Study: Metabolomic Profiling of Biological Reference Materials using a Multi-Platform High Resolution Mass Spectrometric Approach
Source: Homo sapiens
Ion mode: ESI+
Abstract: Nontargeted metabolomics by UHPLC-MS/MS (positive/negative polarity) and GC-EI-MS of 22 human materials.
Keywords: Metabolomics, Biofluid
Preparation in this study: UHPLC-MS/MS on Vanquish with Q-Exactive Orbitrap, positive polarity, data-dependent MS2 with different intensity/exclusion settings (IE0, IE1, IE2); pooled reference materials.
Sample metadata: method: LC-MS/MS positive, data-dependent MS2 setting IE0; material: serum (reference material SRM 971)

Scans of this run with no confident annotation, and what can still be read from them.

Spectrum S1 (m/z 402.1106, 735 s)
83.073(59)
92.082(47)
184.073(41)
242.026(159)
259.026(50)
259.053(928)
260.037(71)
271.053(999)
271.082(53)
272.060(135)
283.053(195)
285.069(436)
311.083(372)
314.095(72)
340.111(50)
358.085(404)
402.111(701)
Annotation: Formula candidates: C19H20N3O5S+ (score 0.90, explains 90%). Top candidate: [M+H]+ of C19H19N3O5S. If C19H20N3O5S+: fragments: 358.085 C17H16N3O4S+, 340.111 C18H18N3O2S+, 314.095 C16H16N3O2S+, 311.083 C17H15N2O2S+, 285.069 C15H13N2O2S+, 283.053 C15H11N2O2S+, 271.053 C14H11N2O2S+, 260.037 C13H10NO3S+, 259.053 C13H11N2O2S+, 242.026 C13H8NO2S+.

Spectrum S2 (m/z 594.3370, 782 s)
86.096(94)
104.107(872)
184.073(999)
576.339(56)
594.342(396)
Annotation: Ion formula probably C28H53NO10P+. This scan alone may not settle the call.
Peaks: 86.096 C5H12N+; 104.107 C5H14NO+; 184.073 C5H15NO4P+; 594.342 C28H53NO10P+ (precursor)

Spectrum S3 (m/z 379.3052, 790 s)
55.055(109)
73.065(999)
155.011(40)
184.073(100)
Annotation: Likely formula C20H42O6 ([M+H]+, ion C20H43O6+). Likely class: Organooxygen compounds.
Candidates for C20H42O6 [M+H]+, with the chance of each: 4-[4-[4-[4-(4-hydroxybutoxy)butoxy]butoxy]butoxy]butan-1-ol, OCCCCOCCCCOCCCCOCCCCOCCCCO 0.39; other 0.61
Peaks: 55.055 C4H7+; 73.065 C4H9O+

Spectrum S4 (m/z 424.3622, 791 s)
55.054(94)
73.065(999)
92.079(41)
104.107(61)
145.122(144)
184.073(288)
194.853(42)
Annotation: Low-mass fragments fit 145.122 C8H17O2+, 104.107 C5H14NO+, 73.065 C4H9O+, 55.054 C4H7+.

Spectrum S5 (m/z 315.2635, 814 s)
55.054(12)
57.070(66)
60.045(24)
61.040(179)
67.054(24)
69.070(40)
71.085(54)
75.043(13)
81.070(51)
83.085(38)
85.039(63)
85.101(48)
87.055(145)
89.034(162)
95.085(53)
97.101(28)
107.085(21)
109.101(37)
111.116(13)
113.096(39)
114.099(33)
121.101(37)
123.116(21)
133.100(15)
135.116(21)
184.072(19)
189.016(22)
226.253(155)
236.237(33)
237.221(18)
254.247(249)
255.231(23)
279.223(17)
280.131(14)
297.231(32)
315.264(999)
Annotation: Likely formula C17H34N2O3 ([M+H]+, ion C17H35N2O3+).
Peaks: 55.054 C4H7+; 57.070 C4H9+; 60.045 C2H6NO+; 67.054 C5H7+; 69.070 C5H9+; 71.085 C5H11+; 75.043 C3H7O2+; 81.070 C6H9+; 83.085 C6H11+; 85.039 C3H5N2O+; 85.101 C6H13+; 87.055 C3H7N2O+; 89.034 C2H5N2O2+; 95.085 C7H11+; 97.101 C7H13+; 107.085 C8H11+; 109.101 C8H13+; 111.116 C8H15+; 113.096 C7H13O+; 121.101 C9H13+; 123.116 C9H15+; 133.100 C10H13+; 135.116 C10H15+; 226.253 C15H32N+ loss of C2H3NO3; 236.237 C16H30N+ loss of CH5NO3; 237.221 C16H29O+ loss of CH6N2O2; 254.247 C16H32NO+ loss of CH3NO2; 255.231 C16H31O2+ loss of CH4N2O; 315.264 C17H35N2O3+ (precursor)

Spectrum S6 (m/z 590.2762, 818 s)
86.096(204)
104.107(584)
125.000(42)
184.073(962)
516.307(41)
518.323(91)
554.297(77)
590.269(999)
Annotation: Low-mass fragments fit 104.107 C5H14NO+, 86.096 C5H12N+. Possible markers: 104.107 (choline). Formula candidates: C26H51KNO7P2+ (score 0.12, explains 86%).

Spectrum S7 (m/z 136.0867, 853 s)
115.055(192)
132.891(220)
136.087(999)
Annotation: Ion formula C7H10N3+; adduct and structure open. This scan alone may not settle the call.

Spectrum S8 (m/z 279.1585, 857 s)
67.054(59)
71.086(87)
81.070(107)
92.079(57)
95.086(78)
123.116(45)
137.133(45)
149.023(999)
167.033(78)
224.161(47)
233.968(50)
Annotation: Tentatively Dibutyl phthalate, CCCCOC(=O)c1ccccc1C(=O)OCCCC or a related isomer (C16H22O4, [M+H]+). Likely class: Benzene and substituted derivatives.
Candidates for C16H22O4 [M+H]+, with the chance of each: Dibutyl phthalate, CCCCOC(=O)c1ccccc1C(=O)OCCCC 0.64; Diisobutyl phthalate, CC(C)COC(=O)c1ccccc1C(=O)OCC(C)C 0.08; other 0.28
Peaks: 67.054 C5H7+; 71.086 C5H11+; 81.070 C6H9+; 95.086 C7H11+; 123.116 C9H15+; 137.133 C10H17+; 149.023 C8H5O3+; 167.033 C8H7O4+

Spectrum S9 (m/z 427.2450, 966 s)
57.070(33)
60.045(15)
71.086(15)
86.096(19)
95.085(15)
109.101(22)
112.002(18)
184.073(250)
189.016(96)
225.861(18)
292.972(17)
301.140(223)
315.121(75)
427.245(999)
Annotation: Formula candidates: C19H40O8P+ (score 0.61, explains 76%); C24H36NaO5+ (score 0.17, explains 76%). Top candidate: [M+H]+ of C19H39O8P. If C19H40O8P+: assigned ions: 315.121 C11H24O8P+, 301.140 C11H26O7P+, 189.016 C3H10O7P+, 109.101 C8H13+, 95.085 C7H11+, 71.086 C5H11+, 57.070 C4H9+.

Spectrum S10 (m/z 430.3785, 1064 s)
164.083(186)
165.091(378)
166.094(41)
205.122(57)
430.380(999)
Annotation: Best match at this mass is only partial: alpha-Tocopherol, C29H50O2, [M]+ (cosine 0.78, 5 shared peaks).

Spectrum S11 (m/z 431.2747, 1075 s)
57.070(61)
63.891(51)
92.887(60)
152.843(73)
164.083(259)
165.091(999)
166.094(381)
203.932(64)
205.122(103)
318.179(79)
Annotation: Low-mass fragments fit 165.091 C10H13O2+, 57.070 C4H9+. Formula candidates: C21H39N2O7+ (score 0.19, explains 68%).

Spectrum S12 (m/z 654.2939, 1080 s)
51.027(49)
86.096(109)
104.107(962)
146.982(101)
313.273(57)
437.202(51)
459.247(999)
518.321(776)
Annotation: Low-mass fragments fit 104.107 C5H14NO+, 86.096 C5H12N+. Possible markers: 104.107 (choline).

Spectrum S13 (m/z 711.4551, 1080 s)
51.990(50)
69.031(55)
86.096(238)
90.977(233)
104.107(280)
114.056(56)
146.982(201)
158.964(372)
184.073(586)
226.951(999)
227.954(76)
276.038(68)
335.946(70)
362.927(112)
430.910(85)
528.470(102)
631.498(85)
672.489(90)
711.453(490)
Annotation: Low-mass fragments fit 104.107 C5H14NO+, 86.096 C5H12N+. Possible markers: 104.107 (choline).

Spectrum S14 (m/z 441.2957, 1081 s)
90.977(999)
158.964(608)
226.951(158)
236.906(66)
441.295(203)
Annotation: Ion formula C26H42NaO4+; adduct and structure open. This ion alone may not settle the call. Some main peaks are unassigned, so the spectrum may be mixed.

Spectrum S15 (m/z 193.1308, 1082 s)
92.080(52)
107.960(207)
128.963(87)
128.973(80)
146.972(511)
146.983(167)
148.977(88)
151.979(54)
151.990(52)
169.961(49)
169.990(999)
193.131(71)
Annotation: Ion formula C9H18N2NaO+; adduct and structure open. This ion alone may not settle the call. Some main peaks are unassigned, so the spectrum may be mixed.

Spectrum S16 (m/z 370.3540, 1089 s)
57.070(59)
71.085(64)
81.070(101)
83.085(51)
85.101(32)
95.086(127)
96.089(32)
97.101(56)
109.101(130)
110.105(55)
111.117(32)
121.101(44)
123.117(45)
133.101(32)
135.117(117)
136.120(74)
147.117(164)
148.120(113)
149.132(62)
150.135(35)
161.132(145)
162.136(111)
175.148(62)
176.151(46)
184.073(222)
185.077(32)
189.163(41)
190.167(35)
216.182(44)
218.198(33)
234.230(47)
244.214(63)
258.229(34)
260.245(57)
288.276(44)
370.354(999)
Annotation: Low-mass fragments fit 161.132 C12H17+, 149.132 C11H17+, 147.117 C11H15+, 135.117 C10H15+, 133.101 C10H13+, 123.117 C9H15+, 121.101 C9H13+, 111.117 C8H15+, 109.101 C8H13+, 97.101 C7H13+, 95.086 C7H11+, 85.101 C6H13+, 83.085 C6H11+, 81.070 C6H9+, 71.085 C5H11+, 57.070 C4H9+.
